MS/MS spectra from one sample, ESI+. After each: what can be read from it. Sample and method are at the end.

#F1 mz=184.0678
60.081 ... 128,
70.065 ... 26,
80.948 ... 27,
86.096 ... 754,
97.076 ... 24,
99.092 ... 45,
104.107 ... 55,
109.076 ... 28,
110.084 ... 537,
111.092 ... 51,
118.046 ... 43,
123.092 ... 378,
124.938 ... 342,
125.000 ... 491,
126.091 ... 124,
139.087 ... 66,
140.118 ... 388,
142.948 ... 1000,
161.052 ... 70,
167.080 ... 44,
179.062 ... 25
Small ions: 139.087 C7H11N2O+, 123.092 C7H11N2+, 111.092 C6H11N2+, 60.081 C3H10N+. No confident formula. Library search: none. It comes off at 0.2 min.

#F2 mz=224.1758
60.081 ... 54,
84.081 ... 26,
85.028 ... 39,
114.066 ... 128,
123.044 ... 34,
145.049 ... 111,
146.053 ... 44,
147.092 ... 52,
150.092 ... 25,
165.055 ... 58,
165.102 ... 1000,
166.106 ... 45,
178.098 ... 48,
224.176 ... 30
Losses from the precursor: C3H9N to 165.102. Small ions: 165.102 C9H13N2O+, 60.081 C3H10N+. Ranked ion formulas (unconfirmed): C12H22N3O+ (score 0.19, explains 49%). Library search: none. It comes off at 0.4 min.

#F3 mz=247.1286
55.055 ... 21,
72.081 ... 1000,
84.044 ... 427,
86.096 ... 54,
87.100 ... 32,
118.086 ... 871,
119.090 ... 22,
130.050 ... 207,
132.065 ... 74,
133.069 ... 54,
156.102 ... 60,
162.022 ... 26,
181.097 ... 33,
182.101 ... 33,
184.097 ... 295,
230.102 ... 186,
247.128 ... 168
[M+H]+ of C10H18N2O5, probably gamma-glutamylvaline, CC(C)C(NC(=O)CCC(N)C(=O)O)C(=O)O. Confidence 0.70. It comes off at 0.5 min.
Ranked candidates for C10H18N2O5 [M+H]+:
gamma-glutamylvaline, CC(C)C(NC(=O)CCC(N)C(=O)O)C(=O)O (0.70)
2-amino-5-[[(1S)-1-carboxybutyl]amino]-5-oxopentanoic acid, CCCC(NC(=O)CCC(N)C(=O)O)C(=O)O (0.04)
not listed (0.26)
Peak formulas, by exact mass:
247.128 C10H19N2O5+ (precursor)
230.102 C10H16NO5+
184.097 C9H14NO3+
156.102 C8H14NO2+
132.065 C5H10NO3+
130.050 C5H8NO3+
118.086 C5H12NO2+
86.096 C5H12N+
84.044 C4H6NO+
72.081 C4H10N+ valine immonium

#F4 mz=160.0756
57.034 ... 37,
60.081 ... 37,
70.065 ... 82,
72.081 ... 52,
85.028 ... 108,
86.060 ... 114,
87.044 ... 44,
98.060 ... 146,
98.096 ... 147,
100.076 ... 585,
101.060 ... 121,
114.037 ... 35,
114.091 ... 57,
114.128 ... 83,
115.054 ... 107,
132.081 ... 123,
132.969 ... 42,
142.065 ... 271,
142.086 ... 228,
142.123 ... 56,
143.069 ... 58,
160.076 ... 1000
Likely formula C10H9NO ([M+H]+, ion C10H10NO+). It comes off at 0.5 min.

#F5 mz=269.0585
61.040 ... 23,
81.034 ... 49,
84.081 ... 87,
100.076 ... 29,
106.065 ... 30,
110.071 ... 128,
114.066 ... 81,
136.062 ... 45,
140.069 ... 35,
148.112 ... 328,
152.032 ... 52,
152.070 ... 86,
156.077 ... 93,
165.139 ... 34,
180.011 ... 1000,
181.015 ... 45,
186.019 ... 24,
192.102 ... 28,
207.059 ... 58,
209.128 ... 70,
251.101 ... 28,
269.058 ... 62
Small ions: 84.081 C5H10N+. No confident formula. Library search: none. It comes off at 0.5 min.

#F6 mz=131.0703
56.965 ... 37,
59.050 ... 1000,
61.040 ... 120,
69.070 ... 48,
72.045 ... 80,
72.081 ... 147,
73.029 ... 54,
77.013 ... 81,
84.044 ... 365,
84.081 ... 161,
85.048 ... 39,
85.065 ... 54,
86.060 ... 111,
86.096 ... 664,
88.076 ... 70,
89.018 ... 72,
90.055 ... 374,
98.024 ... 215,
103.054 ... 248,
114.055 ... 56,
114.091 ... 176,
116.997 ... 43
Small ions: 90.055 C3H8NO2+, 86.060 C4H8NO+, 85.065 C5H9O+, 84.044 C4H6NO+, 73.029 C3H5O2+, 72.045 C3H6NO+, 59.050 C3H7O+. Possible markers: 84.044 (glutamate or glutamine fragment). No confident formula. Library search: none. It comes off at 0.5 min.

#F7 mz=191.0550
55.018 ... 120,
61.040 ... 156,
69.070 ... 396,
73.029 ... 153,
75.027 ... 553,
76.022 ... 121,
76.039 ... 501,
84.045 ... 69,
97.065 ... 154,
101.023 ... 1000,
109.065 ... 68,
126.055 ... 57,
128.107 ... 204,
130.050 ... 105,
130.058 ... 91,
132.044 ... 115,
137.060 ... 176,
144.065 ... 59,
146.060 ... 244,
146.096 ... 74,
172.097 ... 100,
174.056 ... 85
Likely formula C7H10O6 ([M+H]+, ion C7H11O6+). Much of the strong signal is not assigned to this ion. It comes off at 0.7 min.

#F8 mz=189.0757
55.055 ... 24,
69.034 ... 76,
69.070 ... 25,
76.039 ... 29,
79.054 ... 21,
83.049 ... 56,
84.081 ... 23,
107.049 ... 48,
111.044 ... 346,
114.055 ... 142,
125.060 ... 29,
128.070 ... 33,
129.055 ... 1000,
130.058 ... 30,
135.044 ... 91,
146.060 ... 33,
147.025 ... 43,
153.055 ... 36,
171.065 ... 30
Likely formula C8H12O5 ([M+H]+, ion C8H13O5+). Confidence 0.72. It comes off at 0.8 min.
Ranked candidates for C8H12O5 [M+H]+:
2-[(2S,5R)-5-(carboxymethyl)oxolan-2-yl]acetic acid, O=C(O)CC1CCC(CC(=O)O)O1 (0.41)
not listed (0.59)
Peak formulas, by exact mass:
135.044 C8H7O2+
129.055 C6H9O3+
111.044 C6H7O2+
107.049 C7H7O+
83.049 C5H7O+
69.034 C4H5O+

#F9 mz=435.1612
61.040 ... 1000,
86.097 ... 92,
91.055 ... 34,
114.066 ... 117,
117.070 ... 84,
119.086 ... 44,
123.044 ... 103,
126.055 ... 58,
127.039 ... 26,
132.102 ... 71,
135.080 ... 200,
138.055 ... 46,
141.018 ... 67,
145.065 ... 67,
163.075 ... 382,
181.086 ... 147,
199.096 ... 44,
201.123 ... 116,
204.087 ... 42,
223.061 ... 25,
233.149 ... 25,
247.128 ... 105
Ranked ion formulas (unconfirmed): C17H27N2O11+ (score 0.54, explains 95%). If right, neutral C17H26N2O11, [M+H]+. If C17H27N2O11+: fragment formulas: 247.128 C10H19N2O5+, 204.087 C8H14NO5+, 201.123 C9H17N2O3+, 199.096 C10H15O4+, 181.086 C10H13O3+, 163.075 C10H11O2+, 145.065 C10H9O+, 141.018 C6H5O4+, 138.055 C7H8NO2+, 135.080 C9H11O+, 132.102 C6H14NO2+, 126.055 C6H8NO2+, 123.044 C7H7O2+, 119.086 C9H11+, 117.070 C9H9+, 86.097 C5H12N+. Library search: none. It comes off at 0.8 min.

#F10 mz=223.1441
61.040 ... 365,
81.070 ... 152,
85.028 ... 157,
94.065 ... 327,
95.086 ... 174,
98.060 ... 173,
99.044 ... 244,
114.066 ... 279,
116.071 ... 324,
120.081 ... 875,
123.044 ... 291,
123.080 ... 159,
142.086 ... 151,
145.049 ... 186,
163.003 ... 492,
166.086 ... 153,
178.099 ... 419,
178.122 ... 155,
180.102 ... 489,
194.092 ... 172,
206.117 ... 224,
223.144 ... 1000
Best ion formula, uncertain: C12H19N2O2+. Confidence 0.59. It comes off at 0.8 min.
Peak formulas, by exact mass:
223.144 C12H19N2O2+ (precursor)
206.117 C12H16NO2+
180.102 C10H14NO2+
178.122 C11H16NO+
178.099 C11H14O2+•
166.086 C9H12NO2+
142.086 C7H12NO2+
123.080 C8H11O+
123.044 C7H7O2+
120.081 C8H10N+
116.071 C5H10NO2+
99.044 C5H7O2+
98.060 C5H8NO+
95.086 C7H11+
94.065 C6H8N+
85.028 C4H5O2+
81.070 C6H9+

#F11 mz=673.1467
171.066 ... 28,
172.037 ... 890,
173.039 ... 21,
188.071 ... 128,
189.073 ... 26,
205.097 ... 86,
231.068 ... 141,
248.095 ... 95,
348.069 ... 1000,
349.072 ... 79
Best ion formula, uncertain: C28H30N2NaO16+. Another ion of the same compound would help confirm this. Confidence 0.53. It comes off at 0.8 min.
Peak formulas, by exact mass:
348.069 C14H15NNaO8+
231.068 C16H9NO+•
205.097 C11H13N2O2+
188.071 C11H10NO2+
172.037 C8H7NNaO2+

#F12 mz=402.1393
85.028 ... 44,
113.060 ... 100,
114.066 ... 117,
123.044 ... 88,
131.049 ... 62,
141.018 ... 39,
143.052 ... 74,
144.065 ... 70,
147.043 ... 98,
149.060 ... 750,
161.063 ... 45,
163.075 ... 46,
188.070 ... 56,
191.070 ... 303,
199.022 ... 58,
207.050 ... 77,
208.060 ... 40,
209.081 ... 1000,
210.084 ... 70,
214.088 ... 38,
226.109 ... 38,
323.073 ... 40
Likely formula C17H20O10 ([M+NH4]+, ion C17H24NO10+). Confidence 0.75. It comes off at 0.9 min.
Peak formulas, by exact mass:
209.081 C11H13O4+
208.060 C10H10NO4+
207.050 C7H11O7+
191.070 C11H11O3+
188.070 C11H10NO2+
163.075 C10H11O2+
149.060 C9H9O2+
147.043 C9H7O2+
131.049 C9H7O+
123.044 C7H7O2+
113.060 C6H9O2+
85.028 C4H5O2+

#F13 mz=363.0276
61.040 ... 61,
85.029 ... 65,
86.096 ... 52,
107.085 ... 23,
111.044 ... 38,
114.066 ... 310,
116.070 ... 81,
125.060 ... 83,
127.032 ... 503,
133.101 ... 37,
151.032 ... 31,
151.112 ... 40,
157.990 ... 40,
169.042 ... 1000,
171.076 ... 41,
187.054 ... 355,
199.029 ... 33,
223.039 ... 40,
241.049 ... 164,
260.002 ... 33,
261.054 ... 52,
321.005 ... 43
Small ions: 125.060 C7H9O2+, 116.070 C5H10NO2+, 86.096 C5H12N+, 85.029 C4H5O2+. No confident formula. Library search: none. It comes off at 0.9 min.

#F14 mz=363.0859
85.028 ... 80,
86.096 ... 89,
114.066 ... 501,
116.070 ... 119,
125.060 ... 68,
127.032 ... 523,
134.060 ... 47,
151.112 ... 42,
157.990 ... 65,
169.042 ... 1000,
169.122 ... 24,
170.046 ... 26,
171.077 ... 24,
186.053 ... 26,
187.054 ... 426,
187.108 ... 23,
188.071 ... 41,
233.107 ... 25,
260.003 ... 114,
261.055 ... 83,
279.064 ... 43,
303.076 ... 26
Losses from the precursor: C6H8O6 to 187.054. Small ions: 125.060 C7H9O2+, 116.070 C5H10NO2+, 86.096 C5H12N+, 85.028 C4H5O2+. No confident formula. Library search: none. It comes off at 1.0 min.

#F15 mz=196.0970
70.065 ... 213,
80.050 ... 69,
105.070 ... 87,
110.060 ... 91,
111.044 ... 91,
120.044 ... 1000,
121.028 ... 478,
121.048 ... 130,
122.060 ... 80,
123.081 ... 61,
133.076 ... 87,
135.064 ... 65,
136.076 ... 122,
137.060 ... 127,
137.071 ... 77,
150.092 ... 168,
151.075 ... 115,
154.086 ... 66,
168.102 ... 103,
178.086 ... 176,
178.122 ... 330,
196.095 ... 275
Likely formula C10H13NO3 ([M+H]+, ion C10H14NO3+). Confidence 0.73. It comes off at 1.0 min.
Ranked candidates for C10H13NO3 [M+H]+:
Metyrosine, CC(N)(Cc1ccc(O)cc1)C(=O)O (0.06)
CC12C(=O)NC(=O)C1(C)C1CCC2O1 (0.04)
not listed (0.90)
Peak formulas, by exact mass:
196.095 C10H14NO3+ (precursor)
178.086 C10H12NO2+
168.102 C9H14NO2+
154.086 C8H12NO2+
151.075 C9H11O2+
150.092 C9H12NO+
137.060 C8H9O2+
136.076 C8H10NO+
123.081 C8H11O+
122.060 C7H8NO+
121.028 C7H5O2+
120.044 C7H6NO+
111.044 C6H7O2+
110.060 C6H8NO+
105.070 C8H9+
80.050 C5H6N+
70.065 C4H8N+

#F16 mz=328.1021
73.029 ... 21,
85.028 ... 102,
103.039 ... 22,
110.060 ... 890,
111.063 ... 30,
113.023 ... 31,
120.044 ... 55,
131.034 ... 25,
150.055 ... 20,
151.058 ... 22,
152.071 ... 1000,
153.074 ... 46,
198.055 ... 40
[M+H]+ of C14H17NO8; a weak lead is CC(=O)Nc1ccccc1OC1OC(C(=O)O)C(O)C(O)C1O or something close to it. Confidence 0.55. It comes off at 1.2 min.
Ranked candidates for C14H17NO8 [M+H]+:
CC(=O)Nc1ccccc1OC1OC(C(=O)O)C(O)C(O)C1O (0.55)
Acetaminophen glucuronide, CC(=O)Nc1ccc(OC2OC(C(=O)O)C(O)C(O)C2O)cc1 (0.11)
CC(=O)Nc1ccc(OC(=O)C2OC(O)C(O)C(O)C2O)cc1 (0.04)
not listed (0.30)
Peak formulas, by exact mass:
198.055 C12H8NO2+
152.071 C8H10NO2+
120.044 C7H6NO+
110.060 C6H8NO+
85.028 C4H5O2+

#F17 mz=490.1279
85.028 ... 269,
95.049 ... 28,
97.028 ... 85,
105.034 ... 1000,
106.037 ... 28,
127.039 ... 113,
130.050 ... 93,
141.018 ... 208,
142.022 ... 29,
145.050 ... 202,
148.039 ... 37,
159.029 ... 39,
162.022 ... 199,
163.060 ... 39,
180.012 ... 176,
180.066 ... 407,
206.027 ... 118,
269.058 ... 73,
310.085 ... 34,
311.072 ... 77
Small ions: 130.050 C5H8NO3+, 127.039 C6H7O3+, 97.028 C5H5O2+, 85.028 C4H5O2+. No confident formula. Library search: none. It comes off at 1.4 min.

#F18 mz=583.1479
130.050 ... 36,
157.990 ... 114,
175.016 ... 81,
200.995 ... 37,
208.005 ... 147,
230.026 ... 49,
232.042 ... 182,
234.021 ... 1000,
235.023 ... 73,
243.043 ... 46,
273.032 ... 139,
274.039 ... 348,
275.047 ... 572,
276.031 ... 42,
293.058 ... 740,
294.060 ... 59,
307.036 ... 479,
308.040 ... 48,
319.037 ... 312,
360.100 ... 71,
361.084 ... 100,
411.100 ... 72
Ranked ion formulas (unconfirmed): C26H33O11P2+ (score 0.11, explains 100%). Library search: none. It comes off at 1.5 min.

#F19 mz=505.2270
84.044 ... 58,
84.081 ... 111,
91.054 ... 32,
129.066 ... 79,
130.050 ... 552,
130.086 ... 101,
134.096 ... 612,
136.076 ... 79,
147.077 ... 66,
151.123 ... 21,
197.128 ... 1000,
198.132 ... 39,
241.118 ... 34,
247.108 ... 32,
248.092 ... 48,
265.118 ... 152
Small ions: 147.077 C5H11N2O3+, 136.076 C8H10NO+, 134.096 C9H12N+, 130.086 C6H12NO2+, 130.050 C5H8NO3+, 129.066 C5H9N2O2+, 84.081 C5H10N+, 84.044 C4H6NO+. No confident formula. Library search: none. It comes off at 1.5 min.

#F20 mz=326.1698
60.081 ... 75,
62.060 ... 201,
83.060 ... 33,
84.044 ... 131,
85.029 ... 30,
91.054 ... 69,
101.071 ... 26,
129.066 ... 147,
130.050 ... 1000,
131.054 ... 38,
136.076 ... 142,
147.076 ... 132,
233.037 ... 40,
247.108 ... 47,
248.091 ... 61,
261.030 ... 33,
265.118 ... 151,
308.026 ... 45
Small ions: 147.076 C5H11N2O3+, 136.076 C8H10NO+, 130.050 C5H8NO3+, 129.066 C5H9N2O2+, 91.054 C7H7+, 84.044 C4H6NO+, 62.060 C2H8NO+, 60.081 C3H10N+. Ranked ion formulas (unconfirmed): C15H24N3O5+ (score 0.19, explains 84%). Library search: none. It comes off at 1.5 min.

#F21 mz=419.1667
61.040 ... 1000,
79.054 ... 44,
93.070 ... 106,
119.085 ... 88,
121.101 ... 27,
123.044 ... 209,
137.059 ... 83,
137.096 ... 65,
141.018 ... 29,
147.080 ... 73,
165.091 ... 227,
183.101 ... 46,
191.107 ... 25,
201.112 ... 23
Small ions: 123.044 C7H7O2+, 119.085 C9H11+, 93.070 C7H9+. Ranked ion formulas (unconfirmed): C17H27N2O10+ (score 0.31, explains 100%). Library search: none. It comes off at 1.7 min.

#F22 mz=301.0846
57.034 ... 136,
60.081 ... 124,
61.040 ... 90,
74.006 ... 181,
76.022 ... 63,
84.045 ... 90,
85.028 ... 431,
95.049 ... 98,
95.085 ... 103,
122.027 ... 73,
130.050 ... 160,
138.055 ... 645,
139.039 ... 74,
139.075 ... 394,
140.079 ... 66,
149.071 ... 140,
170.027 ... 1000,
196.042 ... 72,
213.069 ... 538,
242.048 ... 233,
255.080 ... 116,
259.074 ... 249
Losses from the precursor: C2H2O to 259.074, CH2O2 to 255.080. Ranked ion formulas (unconfirmed): C12H17N2O5S+ (score 0.89, explains 100%). If right, neutral C12H16N2O5S, [M+H]+. If C12H17N2O5S+: fragments: 259.074 C10H15N2O4S+, 255.080 C11H15N2O3S+, 242.048 C10H12NO4S+, 213.069 C9H13N2O2S+, 196.042 C9H10NO2S+, 170.027 C7H8NO2S+, 149.071 C8H9N2O+, 139.075 C8H11O2+, 139.039 C7H7O3+, 138.055 C7H8NO2+, 130.050 C5H8NO3+, 122.027 C3H8NO2S+, 95.085 C7H11+, 95.049 C6H7O+, 85.028 C4H5O2+, 84.045 C4H6NO+, 76.022 C2H6NS+, 74.006 C2H4NS+, 60.081 C3H10N+, 57.034 C3H5O+. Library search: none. It comes off at 1.8 min.

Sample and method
Sample origin: Homo sapiens
MS platform: Q Exactive
Method: C18 RP-UHPLC, positive mode, Q Exactive
Clinical group: no diabetes, overweight
Material: urine
Dataset: IIN - Seed Urine Data
